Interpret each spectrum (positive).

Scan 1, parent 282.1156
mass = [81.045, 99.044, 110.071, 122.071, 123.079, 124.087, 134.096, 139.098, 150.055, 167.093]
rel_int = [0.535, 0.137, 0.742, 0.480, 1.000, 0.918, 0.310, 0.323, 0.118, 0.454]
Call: Fragments with one fitting formula: 139.098 C6H11N4+, 134.096 C9H12N+, 124.087 C6H10N3+, 122.071 C6H8N3+, 110.071 C5H8N3+, 99.044 C5H7O2+, 81.045 C4H5N2+. Possible markers: 110.071 (histidine immonium). RT = 2.2 min

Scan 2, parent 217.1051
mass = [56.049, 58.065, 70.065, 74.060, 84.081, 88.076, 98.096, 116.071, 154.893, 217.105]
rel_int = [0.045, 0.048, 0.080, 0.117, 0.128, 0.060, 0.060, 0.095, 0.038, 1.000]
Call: Fragments with one fitting formula: 98.096 C6H12N+, 88.076 C4H10NO+, 84.081 C5H10N+, 74.060 C3H8NO+, 70.065 C4H8N+, 58.065 C3H8N+, 56.049 C3H6N+. Possible markers: 84.081 (lysine or pipecolate immonium), 70.065 (proline immonium). RT = 2.3 min

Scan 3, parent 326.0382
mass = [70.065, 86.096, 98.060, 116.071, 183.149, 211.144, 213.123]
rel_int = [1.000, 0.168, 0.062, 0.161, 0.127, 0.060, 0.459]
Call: Likely Urothion, CSc1c(C(O)CO)sc2nc3nc(N)[nH]c(=O)c3nc12 (C11H11N5O3S2, [M+H]+). A better scan would help confirm this. RT = 2.3 min.
Peak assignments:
m/z 98.060 C5H8NO+
m/z 70.065 C4H8N+
Chance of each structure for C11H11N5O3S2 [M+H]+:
0.72 Urothion, CSc1c(C(O)CO)sc2nc3nc(N)[nH]c(=O)c3nc12
0.28 not listed

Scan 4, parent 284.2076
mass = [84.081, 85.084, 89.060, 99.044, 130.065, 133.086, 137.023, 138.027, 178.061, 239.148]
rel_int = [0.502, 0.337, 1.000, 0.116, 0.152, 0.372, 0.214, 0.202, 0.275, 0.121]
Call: Tentative composition C12H30NO6+. Likely class: Organooxygen compounds. A better scan would help confirm this. RT = 2.3 min.
Peak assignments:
m/z 239.148 C10H23O6+
m/z 133.086 C6H13O3+
m/z 99.044 C5H7O2+
m/z 89.060 C4H9O2+

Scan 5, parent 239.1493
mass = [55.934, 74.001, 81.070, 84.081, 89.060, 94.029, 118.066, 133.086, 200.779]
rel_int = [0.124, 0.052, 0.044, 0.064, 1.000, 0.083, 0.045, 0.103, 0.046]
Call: Likely pentaethylene glycol, OCCOCCOCCOCCOCCO (C10H22O6, [M+H]+). RT = 2.3 min.
Peak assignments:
m/z 133.086 C6H13O3+
m/z 89.060 C4H9O2+
m/z 81.070 C6H9+
Chance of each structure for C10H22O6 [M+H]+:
0.71 pentaethylene glycol, OCCOCCOCCOCCOCCO
0.29 not listed

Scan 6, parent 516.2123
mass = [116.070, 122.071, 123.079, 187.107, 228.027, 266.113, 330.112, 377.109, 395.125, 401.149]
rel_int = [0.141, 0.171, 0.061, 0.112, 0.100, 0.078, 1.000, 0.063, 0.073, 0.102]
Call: Fragments with one fitting formula: 122.071 C6H8N3+, 116.070 C5H10NO2+. RT = 2.3 min

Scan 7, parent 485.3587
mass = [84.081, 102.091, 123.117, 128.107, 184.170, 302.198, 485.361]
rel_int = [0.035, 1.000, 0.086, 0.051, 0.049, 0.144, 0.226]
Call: Likely CC1(C)CC(OC(=O)CCC(=O)OC2CC(C)(C)N(CCO)C(C)(C)C2)CC(C)(C)N1CCO (C26H48N2O6, [M+H]+). Likely class: Piperidines. RT = 2.4 min.
Peak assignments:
m/z 485.361 precursor
m/z 184.170 C11H22NO+
m/z 128.107 C7H14NO+
m/z 123.117 C9H15+
m/z 102.091 C5H12NO+
Chance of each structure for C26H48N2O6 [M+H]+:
0.72 CC1(C)CC(OC(=O)CCC(=O)OC2CC(C)(C)N(CCO)C(C)(C)C2)CC(C)(C)N1CCO
0.04 CCON1C(C)(C)CC(OC(=O)CCC(=O)OC2CC(C)(C)N(OCC)C(C)(C)C2)CC1(C)C
0.24 not listed

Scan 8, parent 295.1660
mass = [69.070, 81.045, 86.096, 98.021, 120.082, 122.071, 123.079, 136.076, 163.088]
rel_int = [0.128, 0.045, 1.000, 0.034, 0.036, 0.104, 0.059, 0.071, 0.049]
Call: [M+H]+ of C15H22N2O4; a weak lead is Ile-Tyr, CCC(C)C(N)C(=O)NC(Cc1ccc(O)cc1)C(=O)O or something close to it. RT = 2.4 min.
Peak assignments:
m/z 136.076 C8H10NO+
m/z 86.096 C5H12N+
m/z 81.045 C4H5N2+
m/z 69.070 C5H9+
Chance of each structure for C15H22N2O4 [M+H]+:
0.51 Ile-Tyr, CCC(C)C(N)C(=O)NC(Cc1ccc(O)cc1)C(=O)O
0.07 H-Leu-Tyr-OH, CC(C)CC(N)C(=O)NC(Cc1ccc(O)cc1)C(=O)O
0.42 not listed

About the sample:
Organism: Burkholderia
MS platform: Orbitrap ID-X
Sample metadata: medium: M9; extract: butanol; method: Orbitrap ID-X LC-MS/MS
Data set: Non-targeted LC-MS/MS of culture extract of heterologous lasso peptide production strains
